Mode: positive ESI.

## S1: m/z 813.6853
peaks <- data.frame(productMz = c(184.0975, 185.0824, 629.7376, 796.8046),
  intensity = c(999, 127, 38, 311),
  ion = c("C9H14NO3+", NA, NA, NA))
-> Likely the lipid SM 42:2;O2 (C47H93N2O6P, [M+H]+). This scan alone may not settle the call. Observed at 61.7 min.

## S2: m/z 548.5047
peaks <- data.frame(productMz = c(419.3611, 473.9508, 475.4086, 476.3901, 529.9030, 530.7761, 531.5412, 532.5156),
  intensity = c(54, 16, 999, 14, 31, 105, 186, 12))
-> Tentative composition C35H66NO3+. This scan alone may not settle the call. Much of the strong signal is not assigned to this ion. Observed at 61.8 min.

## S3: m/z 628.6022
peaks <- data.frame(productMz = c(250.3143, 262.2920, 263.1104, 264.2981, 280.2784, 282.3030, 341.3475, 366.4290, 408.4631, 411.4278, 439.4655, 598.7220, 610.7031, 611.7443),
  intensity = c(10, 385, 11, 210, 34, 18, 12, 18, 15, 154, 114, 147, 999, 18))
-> Ion formula C42H78NO2+; adduct and structure open. This scan alone may not settle the call. Much of the strong signal is not assigned to this ion. Observed at 61.8 min.

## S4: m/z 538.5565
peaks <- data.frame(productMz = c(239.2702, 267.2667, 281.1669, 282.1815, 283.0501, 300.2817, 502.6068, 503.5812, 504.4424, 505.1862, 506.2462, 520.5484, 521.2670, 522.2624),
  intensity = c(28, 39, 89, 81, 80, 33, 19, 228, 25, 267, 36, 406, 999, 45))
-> Tentative composition C35H72NO2+. Observed at 62.0 min.

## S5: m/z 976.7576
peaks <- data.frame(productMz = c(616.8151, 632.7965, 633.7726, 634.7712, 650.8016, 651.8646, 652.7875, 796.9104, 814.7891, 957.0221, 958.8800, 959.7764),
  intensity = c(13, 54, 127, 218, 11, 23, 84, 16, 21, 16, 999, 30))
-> Tentative composition C54H104NO13+. The selected precursor is its M+2 isotope peak. Observed at 62.2 min.

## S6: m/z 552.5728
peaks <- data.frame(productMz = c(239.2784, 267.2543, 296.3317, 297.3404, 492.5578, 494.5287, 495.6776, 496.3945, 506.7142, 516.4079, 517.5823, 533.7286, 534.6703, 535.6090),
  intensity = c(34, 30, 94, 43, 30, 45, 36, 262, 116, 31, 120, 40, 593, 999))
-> Tentative composition C36H74NO2+. Observed at 62.4 min.

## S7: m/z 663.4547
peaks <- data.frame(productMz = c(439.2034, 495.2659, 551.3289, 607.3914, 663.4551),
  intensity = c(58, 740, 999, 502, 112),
  ion = c("C26H32O4P+", "C30H40O4P+", "C34H48O4P+", "C38H56O4P+ loss of C4H8", "C42H64O4P+ precursor"))
-> [M+H]+ of C42H63O4P; probably Tris(2,4-di-tert-butylphenyl)phosphate, CC(C)(C)c1ccc(OP(=O)(Oc2ccc(C(C)(C)C)cc2C(C)(C)C)Oc2ccc(C(C)(C)C)cc2C(C)(C)C)c(C(C)(C)C)c1 or a near isomer. Observed at 62.5 min.
Structure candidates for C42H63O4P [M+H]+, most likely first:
Tris(2,4-di-tert-butylphenyl)phosphate, CC(C)(C)c1ccc(OP(=O)(Oc2ccc(C(C)(C)C)cc2C(C)(C)C)Oc2ccc(C(C)(C)C)cc2C(C)(C)C)c(C(C)(C)C)c1: 40%
tris(3,5-ditert-butylphenyl) phosphate, CC(C)(C)c1cc(OP(=O)(Oc2cc(C(C)(C)C)cc(C(C)(C)C)c2)Oc2cc(C(C)(C)C)cc(C(C)(C)C)c2)cc(C(C)(C)C)c1: 4%
something else: 56%

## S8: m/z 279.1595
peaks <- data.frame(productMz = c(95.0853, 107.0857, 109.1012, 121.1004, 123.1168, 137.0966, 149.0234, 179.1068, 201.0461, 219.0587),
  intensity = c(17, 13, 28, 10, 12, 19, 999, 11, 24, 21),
  ion = c(NA, NA, NA, NA, NA, NA, "C8H5O3+", NA, NA, NA))
-> Tentatively Dibutyl phthalate, CCCCOC(=O)c1ccccc1C(=O)OCCCC or a related isomer (C16H22O4, [M+H]+). Observed at 62.5 min.
Structure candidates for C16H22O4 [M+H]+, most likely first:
Dibutyl phthalate, CCCCOC(=O)c1ccccc1C(=O)OCCCC: 52%
Diisobutyl phthalate, CC(C)COC(=O)c1ccccc1C(=O)OCC(C)C: 7%
MEHP, CCCCC(CC)COC(=O)c1ccccc1C(=O)O: 5%
something else: 36%

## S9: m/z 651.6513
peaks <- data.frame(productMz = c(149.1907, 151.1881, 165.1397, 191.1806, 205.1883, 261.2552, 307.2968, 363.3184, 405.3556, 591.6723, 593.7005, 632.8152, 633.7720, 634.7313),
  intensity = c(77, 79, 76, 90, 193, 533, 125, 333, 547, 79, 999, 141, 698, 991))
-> Likely inorganic or metal-containing ion. This scan alone may not settle the call. Observed at 62.6 min.

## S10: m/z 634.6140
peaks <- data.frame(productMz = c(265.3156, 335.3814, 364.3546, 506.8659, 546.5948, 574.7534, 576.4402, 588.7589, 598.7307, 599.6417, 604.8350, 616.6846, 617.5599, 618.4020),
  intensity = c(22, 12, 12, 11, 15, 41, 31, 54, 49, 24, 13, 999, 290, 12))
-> Ion formula C41H80NO3+; adduct and structure open. This scan alone may not settle the call. Much of the strong signal is not assigned to this ion. Observed at 62.7 min.

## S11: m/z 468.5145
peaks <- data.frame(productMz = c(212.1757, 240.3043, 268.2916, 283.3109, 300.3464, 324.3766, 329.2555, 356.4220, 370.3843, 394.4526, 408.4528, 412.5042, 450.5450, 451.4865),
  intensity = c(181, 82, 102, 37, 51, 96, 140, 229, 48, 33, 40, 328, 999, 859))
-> Tentative composition C31H66NO+. Much of the strong signal is not assigned to this ion. Observed at 62.7 min.

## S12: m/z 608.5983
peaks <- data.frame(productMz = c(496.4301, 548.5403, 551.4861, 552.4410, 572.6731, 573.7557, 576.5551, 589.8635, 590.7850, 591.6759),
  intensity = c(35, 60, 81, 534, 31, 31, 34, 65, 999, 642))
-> Ion formula C39H78NO3+; adduct and structure open. This scan alone may not settle the call. Observed at 62.8 min.

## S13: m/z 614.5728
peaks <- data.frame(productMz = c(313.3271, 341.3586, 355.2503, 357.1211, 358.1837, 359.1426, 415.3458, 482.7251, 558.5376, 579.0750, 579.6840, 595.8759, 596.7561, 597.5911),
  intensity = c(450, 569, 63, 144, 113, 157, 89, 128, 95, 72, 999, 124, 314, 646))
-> Tentative composition C37H76NO5+. This scan alone may not settle the call. Much of the strong signal is not assigned to this ion. Observed at 63.0 min.

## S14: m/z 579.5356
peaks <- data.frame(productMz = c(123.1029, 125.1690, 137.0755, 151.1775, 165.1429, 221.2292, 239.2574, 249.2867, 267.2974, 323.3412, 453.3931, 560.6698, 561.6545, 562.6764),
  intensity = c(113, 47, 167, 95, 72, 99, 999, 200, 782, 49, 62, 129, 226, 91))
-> Ion formula C37H71O4+; adduct and structure open. This scan alone may not settle the call. Observed at 63.0 min.

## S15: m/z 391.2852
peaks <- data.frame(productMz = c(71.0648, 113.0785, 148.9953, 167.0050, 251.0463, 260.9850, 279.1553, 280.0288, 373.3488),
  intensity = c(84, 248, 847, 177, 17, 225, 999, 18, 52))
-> Tentative composition C24H39O4+. This scan alone may not settle the call. Much of the strong signal is not assigned to this ion. Observed at 63.0 min.

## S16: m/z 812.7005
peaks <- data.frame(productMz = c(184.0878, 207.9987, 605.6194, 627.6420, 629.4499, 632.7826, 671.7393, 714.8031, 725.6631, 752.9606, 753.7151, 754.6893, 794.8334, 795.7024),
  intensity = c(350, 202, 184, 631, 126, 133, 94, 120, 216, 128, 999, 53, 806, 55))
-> Tentative composition C48H94NO8+. Much of the strong signal is not assigned to this ion. Observed at 63.1 min.

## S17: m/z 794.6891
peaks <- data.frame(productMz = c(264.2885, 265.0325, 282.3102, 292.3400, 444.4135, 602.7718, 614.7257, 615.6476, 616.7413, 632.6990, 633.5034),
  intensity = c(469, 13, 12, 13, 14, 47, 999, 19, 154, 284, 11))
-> Ion formula C48H92NO7+; adduct and structure open. This scan alone may not settle the call. Much of the strong signal is not assigned to this ion. Observed at 63.1 min.

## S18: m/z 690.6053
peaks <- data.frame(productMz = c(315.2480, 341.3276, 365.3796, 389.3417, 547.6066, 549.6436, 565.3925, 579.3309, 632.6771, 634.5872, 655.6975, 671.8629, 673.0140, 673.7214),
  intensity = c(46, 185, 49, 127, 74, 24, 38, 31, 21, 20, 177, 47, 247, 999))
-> Ion formula C43H80NO5+; adduct and structure open. This scan alone may not settle the call. Much of the strong signal is not assigned to this ion. Observed at 63.2 min.

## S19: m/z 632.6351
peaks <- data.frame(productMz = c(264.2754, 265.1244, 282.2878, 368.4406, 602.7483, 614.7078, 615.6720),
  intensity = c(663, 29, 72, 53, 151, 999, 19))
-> Ion formula C42H82NO2+; adduct and structure open. This scan alone may not settle the call. Much of the strong signal is not assigned to this ion. Observed at 63.2 min.

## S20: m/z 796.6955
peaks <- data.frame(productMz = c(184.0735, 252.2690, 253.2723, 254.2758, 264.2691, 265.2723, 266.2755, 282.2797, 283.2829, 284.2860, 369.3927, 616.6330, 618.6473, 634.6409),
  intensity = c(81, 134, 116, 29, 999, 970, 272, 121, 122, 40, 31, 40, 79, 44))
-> Tentative composition C48H92NO7+. The selected precursor is its M+2 isotope peak. Observed at 63.3 min.

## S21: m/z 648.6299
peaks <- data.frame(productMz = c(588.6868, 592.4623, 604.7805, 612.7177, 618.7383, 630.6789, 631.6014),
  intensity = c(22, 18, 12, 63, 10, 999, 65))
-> Tentative composition C42H82NO3+. Much of the strong signal is not assigned to this ion. Observed at 63.4 min.

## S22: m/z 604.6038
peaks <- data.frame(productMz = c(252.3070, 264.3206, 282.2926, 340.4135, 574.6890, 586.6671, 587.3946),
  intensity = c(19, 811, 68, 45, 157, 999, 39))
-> Ion formula C40H78NO2+; adduct and structure open. This scan alone may not settle the call. Much of the strong signal is not assigned to this ion. Observed at 63.4 min.

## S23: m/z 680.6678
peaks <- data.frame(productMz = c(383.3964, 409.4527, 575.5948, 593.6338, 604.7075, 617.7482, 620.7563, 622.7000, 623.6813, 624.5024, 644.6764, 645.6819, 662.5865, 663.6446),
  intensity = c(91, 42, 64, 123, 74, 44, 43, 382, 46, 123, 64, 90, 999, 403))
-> Likely inorganic or metal-containing ion. Observed at 63.6 min.

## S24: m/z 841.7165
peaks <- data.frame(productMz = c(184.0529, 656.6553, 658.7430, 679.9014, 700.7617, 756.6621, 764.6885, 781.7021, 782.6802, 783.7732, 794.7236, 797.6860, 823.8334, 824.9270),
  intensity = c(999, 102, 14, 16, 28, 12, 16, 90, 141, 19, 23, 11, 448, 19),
  ion = c(NA, NA, NA, NA, NA, NA, NA, NA, "C47H93NO5P+ loss of C2H5NO", NA, NA, NA, NA, NA))
-> Lipid SM 44:2;O2 (C49H97N2O6P, [M+H]+); chains and positions are not fixed. This scan alone may not settle the call. Observed at 63.7 min.

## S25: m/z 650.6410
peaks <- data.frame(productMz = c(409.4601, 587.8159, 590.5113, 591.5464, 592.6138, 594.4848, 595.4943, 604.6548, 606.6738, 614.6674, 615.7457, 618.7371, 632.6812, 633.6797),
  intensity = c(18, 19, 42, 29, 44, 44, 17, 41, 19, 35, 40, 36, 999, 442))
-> Likely inorganic or metal-containing ion. This scan alone may not settle the call. Observed at 63.8 min.

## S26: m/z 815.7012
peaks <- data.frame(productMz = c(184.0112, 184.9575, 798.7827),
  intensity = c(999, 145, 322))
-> Ion formula C47H96N2O6P+; adduct and structure open. Observed at 63.8 min.

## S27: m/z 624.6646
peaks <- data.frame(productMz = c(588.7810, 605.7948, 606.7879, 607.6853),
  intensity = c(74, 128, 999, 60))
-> Likely inorganic or metal-containing ion. Observed at 64.0 min.

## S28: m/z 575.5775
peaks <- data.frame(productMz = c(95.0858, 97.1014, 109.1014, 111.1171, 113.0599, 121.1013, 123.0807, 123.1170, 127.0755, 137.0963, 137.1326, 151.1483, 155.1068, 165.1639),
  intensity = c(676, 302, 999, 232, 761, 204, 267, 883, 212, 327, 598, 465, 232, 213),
  ion = c("C7H11+", "C7H13+", "C8H13+", "C8H15+", "C6H9O2+", "C9H13+", "C8H11O+", "C9H15+", "C7H11O2+", "C9H13O+", "C10H17+", "C11H19+", "C9H15O2+", "C12H21+"))
-> Tentative composition C39H75O2+. Observed at 64.0 min.

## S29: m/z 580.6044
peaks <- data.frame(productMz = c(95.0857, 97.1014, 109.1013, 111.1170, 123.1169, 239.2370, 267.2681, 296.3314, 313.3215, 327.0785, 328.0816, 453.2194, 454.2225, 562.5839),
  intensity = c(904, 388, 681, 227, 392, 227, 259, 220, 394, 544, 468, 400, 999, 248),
  ion = c("C7H11+", "C7H13+", "C8H13+", "C8H15+", "C9H15+", "C16H31O+", "C18H35O+", "C20H42N+", NA, NA, NA, NA, NA, NA))
-> Ion C38H78NO2+, likely [M+H]+ of C38H77NO2; structure open. This scan alone may not settle the call. Observed at 64.1 min.

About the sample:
Species: Homo sapiens
MS platform: LTQ Orbitrap Velos
Preparation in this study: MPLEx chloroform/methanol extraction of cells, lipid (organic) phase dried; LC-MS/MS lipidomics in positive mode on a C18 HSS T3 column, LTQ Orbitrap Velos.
Material: primary lung fibroblasts
Method: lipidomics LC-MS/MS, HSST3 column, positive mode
Treatment: icMERS-CoV infection
Time: 0 h
Dataset: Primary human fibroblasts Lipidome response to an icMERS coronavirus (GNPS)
